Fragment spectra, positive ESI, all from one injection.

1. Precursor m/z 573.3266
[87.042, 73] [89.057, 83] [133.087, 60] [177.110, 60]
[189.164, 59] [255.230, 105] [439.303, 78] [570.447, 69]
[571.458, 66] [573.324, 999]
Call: Ion formula probably C29H49O11+. It comes off at 6.7 min.

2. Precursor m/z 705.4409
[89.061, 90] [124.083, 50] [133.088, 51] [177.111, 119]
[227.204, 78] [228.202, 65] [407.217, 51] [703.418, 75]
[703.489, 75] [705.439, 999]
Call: Composition C34H66NaO13+; not identified further. This scan alone may not settle the call. It comes off at 6.7 min.

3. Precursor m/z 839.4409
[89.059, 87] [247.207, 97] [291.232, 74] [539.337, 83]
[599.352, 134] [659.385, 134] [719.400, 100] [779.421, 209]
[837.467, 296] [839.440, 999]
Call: Ion formula probably C41H68NaO16+. This scan alone may not settle the call. It comes off at 6.8 min.
Fragment ions: 89.059 C4H9O2+; 247.207 C17H27O+; 291.232 C19H31O2+; 599.352 C33H52NaO8+; 659.385 C30H59O15+; 839.440 C41H68NaO16+ precursor

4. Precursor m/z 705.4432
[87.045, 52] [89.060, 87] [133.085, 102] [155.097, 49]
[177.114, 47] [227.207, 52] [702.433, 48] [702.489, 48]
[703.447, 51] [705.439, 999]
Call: Ion formula probably C34H66NaO13+. This scan alone may not settle the call. It comes off at 6.8 min.

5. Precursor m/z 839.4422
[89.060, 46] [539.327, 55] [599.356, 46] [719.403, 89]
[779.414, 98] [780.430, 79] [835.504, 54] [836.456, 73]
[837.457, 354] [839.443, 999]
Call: Ion formula probably C41H68NaO16+. This scan alone may not settle the call. It comes off at 6.8 min.

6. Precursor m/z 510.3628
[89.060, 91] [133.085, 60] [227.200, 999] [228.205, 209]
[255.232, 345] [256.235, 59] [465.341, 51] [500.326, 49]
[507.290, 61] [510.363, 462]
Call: Ion formula probably C25H52NO9+. It comes off at 6.8 min.
Structure candidates for C25H48O9 [M+NH4]+, most likely first: CCCCCCCCCCCC(=O)OCCOCCOCCOCCOCCOCC(=O)OC (42%); CCCCCCCCCCCC(=O)OCCOCCOCCOCCOCCOCCC(=O)O (12%); other (46%)
Fragment ions: 89.060 C4H9O2+; 133.085 C6H13O3+; 227.200 C14H27O2+; 255.232 C16H31O2+; 465.341 C24H49O8+ loss of CH3NO; 510.363 C25H52NO9+ precursor

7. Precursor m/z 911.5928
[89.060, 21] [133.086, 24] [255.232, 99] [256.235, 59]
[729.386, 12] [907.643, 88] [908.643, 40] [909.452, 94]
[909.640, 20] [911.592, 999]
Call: [M+Na]+ of C44H88O17; probably CCCCCCCCCCCCCC(=O)OCCOCCOCCOCCOCCOCCOCCOCCOCCOCCOCCOCCOCCOCCOCCO or a near isomer. It comes off at 6.8 min.

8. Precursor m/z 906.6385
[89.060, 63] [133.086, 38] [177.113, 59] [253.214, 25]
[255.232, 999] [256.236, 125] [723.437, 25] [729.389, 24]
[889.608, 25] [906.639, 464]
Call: Ion formula probably C44H92NO17+. This ion alone may not settle the call. It comes off at 6.8 min.
Fragment ions: 89.060 C4H9O2+; 255.232 C16H31O2+; 906.639 C44H92NO17+ precursor

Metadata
Source: Homo sapiens
Mass spectrometer: maXis impact HD
Preparation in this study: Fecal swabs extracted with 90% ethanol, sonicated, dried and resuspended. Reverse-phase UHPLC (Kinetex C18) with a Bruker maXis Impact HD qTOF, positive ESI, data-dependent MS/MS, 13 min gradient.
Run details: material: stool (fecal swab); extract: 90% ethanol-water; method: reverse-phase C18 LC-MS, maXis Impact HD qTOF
Dataset: American Gut Phase 1 - Metabolomics
Keywords: human, stool, fecal, metabolome
Accession: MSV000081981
